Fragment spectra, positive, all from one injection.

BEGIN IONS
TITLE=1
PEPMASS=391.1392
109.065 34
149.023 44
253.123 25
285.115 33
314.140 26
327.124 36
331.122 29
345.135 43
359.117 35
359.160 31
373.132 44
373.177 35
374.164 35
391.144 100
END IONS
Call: Ion formula C20H23O8+; adduct and structure open. Estimated probability 0.90. tR 301 s.
Possible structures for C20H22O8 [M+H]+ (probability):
- Cordyanhydride A, CCC=CC1=C(CC(CC)CC2=C(CCC(=O)O)C(=O)OC2=O)C(=O)OC1=O 0.13
- not listed 0.87
Peak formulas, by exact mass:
- m/z 109.065 C7H9O+
- m/z 253.123 C17H17O2+ (loss of C3H6O6)
- m/z 327.124 C19H19O5+ (loss of CH2O2 + H2O)
- m/z 345.135 C19H21O6+ (loss of CH2O2)
- m/z 391.144 precursor

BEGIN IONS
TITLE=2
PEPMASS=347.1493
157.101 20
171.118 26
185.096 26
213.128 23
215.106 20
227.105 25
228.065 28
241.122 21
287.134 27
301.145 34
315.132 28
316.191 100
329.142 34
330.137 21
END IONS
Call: Precursor loses CH2O2 to 301.145, C6H10O5 to 185.096, C6H8O6 to 171.118. Fragments with one fitting formula: 171.118 C13H15+. tR 305 s.

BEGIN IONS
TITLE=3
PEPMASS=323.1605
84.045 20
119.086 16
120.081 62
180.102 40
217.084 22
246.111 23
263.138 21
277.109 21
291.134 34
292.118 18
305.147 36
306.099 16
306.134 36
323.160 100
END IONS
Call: Tentative composition C16H23N2O5+. Estimated probability 0.82. tR 295 s.
Peak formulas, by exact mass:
- m/z 84.045 C4H6NO+
- m/z 119.086 C9H11+
- m/z 120.081 C8H10N+
- m/z 180.102 C10H14NO2+ (loss of C6H9NO3)
- m/z 292.118 C15H18NO5+ (loss of CH5N)
- m/z 306.134 C16H20NO5+ (loss of NH3)
- m/z 323.160 precursor

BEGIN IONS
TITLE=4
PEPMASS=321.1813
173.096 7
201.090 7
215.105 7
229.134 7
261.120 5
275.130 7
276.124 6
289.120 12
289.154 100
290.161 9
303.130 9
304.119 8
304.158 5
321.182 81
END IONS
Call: Tentative composition C17H25N2O4+. A better scan would help confirm this. tR 303 s.

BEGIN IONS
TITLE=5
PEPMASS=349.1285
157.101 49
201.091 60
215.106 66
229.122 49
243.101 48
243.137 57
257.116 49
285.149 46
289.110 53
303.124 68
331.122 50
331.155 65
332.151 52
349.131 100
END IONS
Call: Likely formula C18H20O7 ([M+H]+, ion C18H21O7+). Estimated probability 0.86. tR 337 s.
Peak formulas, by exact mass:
- m/z 157.101 C12H13+ (loss of C6H8O7)
- m/z 303.124 C17H19O5+ (loss of CH2O2)
- m/z 349.131 precursor

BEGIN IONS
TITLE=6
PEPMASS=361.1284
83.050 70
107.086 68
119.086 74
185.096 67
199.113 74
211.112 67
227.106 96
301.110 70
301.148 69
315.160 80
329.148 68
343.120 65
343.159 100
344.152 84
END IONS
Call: Ion formula C19H21O7+; adduct and structure open. Estimated probability 0.97. tR 314 s.
Peak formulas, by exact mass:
- m/z 83.050 C5H7O+
- m/z 107.086 C8H11+
- m/z 119.086 C9H11+
- m/z 185.096 C13H13O+ (loss of C6H8O6)
- m/z 199.113 C14H15O+ (loss of C5H6O6)
- m/z 211.112 C15H15O+ (loss of C4H6O6)
- m/z 343.120 C19H19O6+ (loss of H2O)

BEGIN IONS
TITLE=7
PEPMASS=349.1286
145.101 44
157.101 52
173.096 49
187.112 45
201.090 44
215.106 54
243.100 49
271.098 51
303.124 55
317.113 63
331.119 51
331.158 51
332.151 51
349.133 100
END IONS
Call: Likely formula C18H20O7 ([M+H]+, ion C18H21O7+). Estimated probability 0.71. tR 326 s.
Peak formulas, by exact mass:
- m/z 145.101 C11H13+
- m/z 157.101 C12H13+ (loss of C6H8O7)
- m/z 173.096 C12H13O+ (loss of C6H8O6)
- m/z 187.112 C13H15O+ (loss of C5H6O6)
- m/z 271.098 C16H15O4+ (loss of C2H6O3)
- m/z 303.124 C17H19O5+ (loss of CH2O2)
- m/z 331.119 C18H19O6+ (loss of H2O)
- m/z 349.133 precursor

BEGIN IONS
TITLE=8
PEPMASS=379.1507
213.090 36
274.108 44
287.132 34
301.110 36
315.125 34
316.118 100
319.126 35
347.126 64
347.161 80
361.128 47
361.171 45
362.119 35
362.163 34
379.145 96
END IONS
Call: Tentative composition C18H23N2O7+. A better scan would help confirm this. Estimated probability 0.86. tR 295 s.
Peak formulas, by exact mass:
- m/z 274.108 C15H16NO4+ (loss of C3H7NO3)
- m/z 316.118 C17H18NO5+ (loss of CH5NO2)
- m/z 347.126 C17H19N2O6+ (loss of CH4O)

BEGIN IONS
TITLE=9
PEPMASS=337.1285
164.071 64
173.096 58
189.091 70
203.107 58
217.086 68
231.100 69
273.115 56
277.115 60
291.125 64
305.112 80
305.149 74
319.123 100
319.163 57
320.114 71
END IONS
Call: Tentative composition C17H21O7+. tR 301 s.

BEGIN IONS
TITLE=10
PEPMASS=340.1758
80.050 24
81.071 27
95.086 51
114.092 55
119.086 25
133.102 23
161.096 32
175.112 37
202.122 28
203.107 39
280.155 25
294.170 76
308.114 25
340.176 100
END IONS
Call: Likely formula C17H25NO6 ([M+H]+, ion C17H26NO6+). Likely class: Carboxylic acids and derivatives. Estimated probability 0.77. tR 302 s.
Peak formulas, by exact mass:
- m/z 80.050 C5H6N+
- m/z 81.071 C6H9+
- m/z 95.086 C7H11+
- m/z 114.092 C6H12NO+
- m/z 119.086 C9H11+
- m/z 161.096 C11H13O+ (loss of C6H13NO5)
- m/z 175.112 C12H15O+ (loss of C5H11NO5)
- m/z 202.122 C13H16NO+ (loss of C4H10O5)
- m/z 203.107 C13H15O2+ (loss of C4H11NO4)
- m/z 280.155 C15H22NO4+ (loss of C2H4O2)
- m/z 340.176 precursor

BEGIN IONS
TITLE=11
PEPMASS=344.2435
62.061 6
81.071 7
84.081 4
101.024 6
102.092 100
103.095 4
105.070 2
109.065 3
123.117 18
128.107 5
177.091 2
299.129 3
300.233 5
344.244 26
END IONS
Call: Likely formula C18H33NO5 ([M+H]+, ion C18H34NO5+). Estimated probability 0.82. tR 322 s.
Peak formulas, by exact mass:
- m/z 62.061 C2H8NO+
- m/z 81.071 C6H9+
- m/z 84.081 C5H10N+
- m/z 101.024 C4H5O3+
- m/z 102.092 C5H12NO+
- m/z 123.117 C9H15+
- m/z 128.107 C7H14NO+
- m/z 344.244 precursor

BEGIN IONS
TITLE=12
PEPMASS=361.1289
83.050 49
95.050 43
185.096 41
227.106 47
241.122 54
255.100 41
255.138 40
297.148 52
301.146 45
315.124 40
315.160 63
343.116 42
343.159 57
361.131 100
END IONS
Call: Ion formula C19H21O7+; adduct and structure open. Estimated probability 0.97. tR 343 s.
Peak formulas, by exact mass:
- m/z 83.050 C5H7O+
- m/z 95.050 C6H7O+
- m/z 185.096 C13H13O+ (loss of C6H8O6)
- m/z 241.122 C16H17O2+ (loss of C3H4O5)
- m/z 255.138 C17H19O2+ (loss of C2H2O5)
- m/z 315.124 C18H19O5+ (loss of CH2O2)
- m/z 361.131 precursor

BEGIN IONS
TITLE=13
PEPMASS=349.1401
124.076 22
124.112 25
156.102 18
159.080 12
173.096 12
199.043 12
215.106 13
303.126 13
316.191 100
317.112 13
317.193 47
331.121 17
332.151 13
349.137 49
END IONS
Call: Fragments with one fitting formula: 124.112 C8H14N+, 124.076 C7H10NO+. tR 301 s.

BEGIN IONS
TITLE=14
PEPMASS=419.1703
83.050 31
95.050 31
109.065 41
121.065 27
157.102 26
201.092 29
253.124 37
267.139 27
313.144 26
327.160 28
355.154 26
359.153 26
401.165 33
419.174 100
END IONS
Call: Likely formula C22H26O8 ([M+H]+, ion C22H27O8+). Estimated probability 0.86. tR 341 s.
Peak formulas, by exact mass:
- m/z 83.050 C5H7O+
- m/z 95.050 C6H7O+
- m/z 109.065 C7H9O+
- m/z 121.065 C8H9O+
- m/z 157.102 C12H13+
- m/z 201.092 C13H13O2+
- m/z 253.124 C17H17O2+ (loss of C5H10O6)
- m/z 267.139 C18H19O2+ (loss of C4H8O6)
- m/z 313.144 C19H21O4+ (loss of C3H6O4)
- m/z 327.160 C20H23O4+ (loss of C2H4O4)
- m/z 355.154 C21H23O5+ (loss of CH2O2 + H2O)
- m/z 419.174 precursor

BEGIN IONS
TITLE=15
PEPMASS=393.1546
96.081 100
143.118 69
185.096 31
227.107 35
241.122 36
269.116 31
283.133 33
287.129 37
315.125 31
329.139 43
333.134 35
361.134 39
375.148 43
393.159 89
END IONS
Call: Precursor loses C2H4O2 to 333.134, CH2O2 + H2O to 329.139. Fragments with one fitting formula: 96.081 C6H10N+. tR 342 s.

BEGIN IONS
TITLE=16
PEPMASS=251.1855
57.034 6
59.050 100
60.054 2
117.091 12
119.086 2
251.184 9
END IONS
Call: [M+H]+ of C12H26O5; best candidate, uncertain: Tetrapropylene glycol, CC(O)COC(C)COC(C)COC(C)CO. Likely class: Organooxygen compounds. Estimated probability 0.52. tR 294 s.
Possible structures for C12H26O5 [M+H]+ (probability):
- Tetrapropylene glycol, CC(O)COC(C)COC(C)COC(C)CO 0.52
- CC(O)COCC(C)OC(C)COCC(C)O 0.07
- 1-[2-[2-(2-hydroxypropoxy)propoxy]propoxy]propan-2-ol, CC(O)COCC(C)OCC(C)OCC(C)O 0.06
- 3-[3-[3-(3-hydroxypropoxy)propoxy]propoxy]propan-1-ol, OCCCOCCCOCCCOCCCO 0.04
- not listed 0.31
Peak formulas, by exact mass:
- m/z 57.034 C3H5O+ (loss of C9H22O4)
- m/z 59.050 C3H7O+ (loss of C9H20O4)
- m/z 117.091 C6H13O2+ (loss of C6H14O3)
- m/z 251.184 precursor

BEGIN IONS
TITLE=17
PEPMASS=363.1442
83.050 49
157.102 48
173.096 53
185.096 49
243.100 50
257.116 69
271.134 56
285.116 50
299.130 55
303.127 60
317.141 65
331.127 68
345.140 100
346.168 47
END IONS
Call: Likely formula C19H22O7 ([M+H]+, ion C19H23O7+). Estimated probability 0.89. tR 320 s.
Possible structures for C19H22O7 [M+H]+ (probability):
- Nagilactone C, CC(C)c1oc(=O)cc2c1C(O)C1OC(=O)C3(C)C(O)C4OC4C2(C)C13 0.12
- not listed 0.88
Peak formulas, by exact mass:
- m/z 83.050 C5H7O+
- m/z 157.102 C12H13+
- m/z 173.096 C12H13O+ (loss of C7H10O6)
- m/z 185.096 C13H13O+ (loss of C6H10O6)
- m/z 271.134 C17H19O3+ (loss of C2H4O4)
- m/z 299.130 C18H19O4+ (loss of CH2O2 + H2O)

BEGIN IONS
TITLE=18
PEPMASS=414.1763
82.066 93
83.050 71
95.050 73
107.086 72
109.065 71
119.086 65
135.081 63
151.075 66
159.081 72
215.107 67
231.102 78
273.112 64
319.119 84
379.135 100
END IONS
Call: Ion formula C19H28NO9+; adduct and structure open. Estimated probability 1.00. tR 336 s.
Peak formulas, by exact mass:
- m/z 83.050 C5H7O+
- m/z 95.050 C6H7O+
- m/z 107.086 C8H11+
- m/z 109.065 C7H9O+
- m/z 119.086 C9H11+
- m/z 135.081 C9H11O+
- m/z 151.075 C9H11O2+
- m/z 159.081 C11H11O+
- m/z 215.107 C14H15O2+ (loss of C5H13NO7)
- m/z 231.102 C14H15O3+ (loss of C5H13NO6)
- m/z 273.112 C16H17O4+ (loss of C3H11NO5)
- m/z 319.119 C17H19O6+ (loss of C2H9NO3)

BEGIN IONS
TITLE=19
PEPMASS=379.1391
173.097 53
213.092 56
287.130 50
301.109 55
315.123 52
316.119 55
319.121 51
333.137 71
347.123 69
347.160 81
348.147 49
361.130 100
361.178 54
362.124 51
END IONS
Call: Tentative composition C19H23O8+. Estimated probability 0.88. tR 307 s.
Peak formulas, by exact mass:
- m/z 173.097 C12H13O+
- m/z 213.092 C14H13O2+ (loss of C5H10O6)
- m/z 301.109 C17H17O5+ (loss of C2H6O3)
- m/z 315.123 C18H19O5+ (loss of CH2O2 + H2O)
- m/z 361.130 C19H21O7+ (loss of H2O)

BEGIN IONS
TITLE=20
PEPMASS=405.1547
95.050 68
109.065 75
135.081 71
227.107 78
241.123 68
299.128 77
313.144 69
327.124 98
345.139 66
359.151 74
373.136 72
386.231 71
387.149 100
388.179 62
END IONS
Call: Tentative composition C21H25O8+. Estimated probability 0.81. tR 313 s.
Peak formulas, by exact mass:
- m/z 95.050 C6H7O+
- m/z 109.065 C7H9O+
- m/z 135.081 C9H11O+
- m/z 227.107 C15H15O2+ (loss of C6H10O6)
- m/z 241.123 C16H17O2+ (loss of C5H8O6)
- m/z 299.128 C18H19O4+ (loss of C3H6O4)
- m/z 313.144 C19H21O4+ (loss of C2H4O4)
- m/z 327.124 C19H19O5+ (loss of C2H6O3)
- m/z 359.151 C20H23O6+ (loss of CH2O2)

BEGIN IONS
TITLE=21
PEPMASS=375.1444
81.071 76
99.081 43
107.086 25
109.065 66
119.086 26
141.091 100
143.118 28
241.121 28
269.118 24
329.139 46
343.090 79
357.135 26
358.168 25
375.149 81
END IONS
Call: Likely formula C20H22O7 ([M+H]+, ion C20H23O7+). Estimated probability 0.88. tR 328 s.
Peak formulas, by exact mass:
- m/z 81.071 C6H9+
- m/z 99.081 C6H11O+
- m/z 107.086 C8H11+
- m/z 109.065 C7H9O+
- m/z 119.086 C9H11+
- m/z 141.091 C8H13O2+
- m/z 269.118 C17H17O3+ (loss of C3H6O4)
- m/z 329.139 C19H21O5+ (loss of CH2O2)
- m/z 357.135 C20H21O6+ (loss of H2O)
- m/z 375.149 precursor

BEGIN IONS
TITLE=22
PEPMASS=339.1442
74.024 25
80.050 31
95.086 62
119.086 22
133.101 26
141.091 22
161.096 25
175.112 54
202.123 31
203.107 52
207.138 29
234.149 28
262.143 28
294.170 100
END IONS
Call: Likely formula C17H22O7 ([M+H]+, ion C17H23O7+). A better scan would help confirm this. Estimated probability 0.86. tR 308 s.
Peak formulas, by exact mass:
- m/z 95.086 C7H11+
- m/z 119.086 C9H11+
- m/z 141.091 C8H13O2+ (loss of C9H10O5)
- m/z 161.096 C11H13O+ (loss of C6H10O6)
- m/z 175.112 C12H15O+ (loss of C5H8O6)
- m/z 203.107 C13H15O2+ (loss of C4H8O5)
- m/z 207.138 C13H19O2+ (loss of C4H4O5)

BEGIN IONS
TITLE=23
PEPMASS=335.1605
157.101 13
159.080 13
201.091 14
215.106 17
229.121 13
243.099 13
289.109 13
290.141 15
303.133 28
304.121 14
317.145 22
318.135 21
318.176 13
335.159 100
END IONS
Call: Tentative composition C17H23N2O5+. A better scan would help confirm this. Estimated probability 0.70. tR 297 s.
Peak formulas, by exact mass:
- m/z 157.101 C12H13+ (loss of C5H10N2O5)
- m/z 159.080 C11H11O+ (loss of C6H12N2O4)
- m/z 201.091 C13H13O2+ (loss of C4H10N2O3)
- m/z 243.099 C10H15N2O5+ (loss of C7H8)
- m/z 289.109 C16H17O5+ (loss of CH6N2)
- m/z 318.135 C17H20NO5+ (loss of NH3)
- m/z 335.159 precursor

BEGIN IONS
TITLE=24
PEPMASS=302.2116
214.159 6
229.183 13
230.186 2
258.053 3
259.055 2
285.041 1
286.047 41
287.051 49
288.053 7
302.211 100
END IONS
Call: Ion formula C19H28NO2+; adduct and structure open. A better scan would help confirm this. tR 325 s.

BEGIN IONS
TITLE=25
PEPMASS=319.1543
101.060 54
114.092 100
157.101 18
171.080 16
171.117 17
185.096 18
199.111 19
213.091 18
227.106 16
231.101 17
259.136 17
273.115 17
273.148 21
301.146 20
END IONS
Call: Precursor loses H2O to 301.146, CH2O2 to 273.148, C6H10O5 to 157.101. Fragments with one fitting formula: 157.101 C12H13+, 114.092 C6H12NO+, 101.060 C5H9O2+. tR 331 s.

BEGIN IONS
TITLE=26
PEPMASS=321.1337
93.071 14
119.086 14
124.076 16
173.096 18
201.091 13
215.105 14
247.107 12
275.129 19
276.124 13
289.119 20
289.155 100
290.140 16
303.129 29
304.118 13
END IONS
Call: Precursor loses CH2O2 to 275.129. Fragments with one fitting formula: 124.076 C7H10NO+, 119.086 C9H11+, 93.071 C7H9+. tR 308 s.

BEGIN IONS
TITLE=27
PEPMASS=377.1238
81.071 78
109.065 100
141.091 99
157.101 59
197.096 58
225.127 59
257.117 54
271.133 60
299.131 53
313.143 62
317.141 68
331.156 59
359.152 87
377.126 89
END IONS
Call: Tentative composition C19H21O8+. Estimated probability 0.53. tR 330 s.
Peak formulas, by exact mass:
- m/z 81.071 C6H9+
- m/z 109.065 C7H9O+
- m/z 141.091 C8H13O2+
- m/z 157.101 C12H13+
- m/z 197.096 C14H13O+ (loss of C5H8O7)
- m/z 257.117 C16H17O3+ (loss of C3H4O5)
- m/z 271.133 C17H19O3+ (loss of C2H2O5)
- m/z 377.126 precursor

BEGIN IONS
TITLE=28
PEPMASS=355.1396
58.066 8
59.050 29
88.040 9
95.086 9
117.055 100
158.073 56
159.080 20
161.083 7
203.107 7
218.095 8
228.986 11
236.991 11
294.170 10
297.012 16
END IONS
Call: Likely formula C17H22O8 ([M+H]+, ion C17H23O8+). A better scan would help confirm this. Estimated probability 0.88. tR 333 s.
Peak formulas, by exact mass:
- m/z 59.050 C3H7O+
- m/z 95.086 C7H11+
- m/z 117.055 C5H9O3+
- m/z 158.073 C11H10O+•
- m/z 159.080 C11H11O+ (loss of C6H12O7)
- m/z 203.107 C13H15O2+ (loss of C4H8O6)

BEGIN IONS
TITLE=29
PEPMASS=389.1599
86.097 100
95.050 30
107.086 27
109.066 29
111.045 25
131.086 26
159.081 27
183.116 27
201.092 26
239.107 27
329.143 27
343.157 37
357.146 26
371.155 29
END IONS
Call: Fragments with one fitting formula: 131.086 C10H11+, 111.045 C6H7O2+, 109.066 C7H9O+, 107.086 C8H11+, 95.050 C6H7O+, 86.097 C5H12N+. Commonly read as 86.097 (leucine or isoleucine immonium), though other structures fit. tR 309 s.

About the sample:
Source given for the study: environmental samples
Preparation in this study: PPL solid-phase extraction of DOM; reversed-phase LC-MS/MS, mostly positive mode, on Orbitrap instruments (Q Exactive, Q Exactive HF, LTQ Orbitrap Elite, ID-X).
Run details: extract: PPL solid-phase extraction; material: algae extract 15% in marine DOM; method: laboratory 12
Dataset: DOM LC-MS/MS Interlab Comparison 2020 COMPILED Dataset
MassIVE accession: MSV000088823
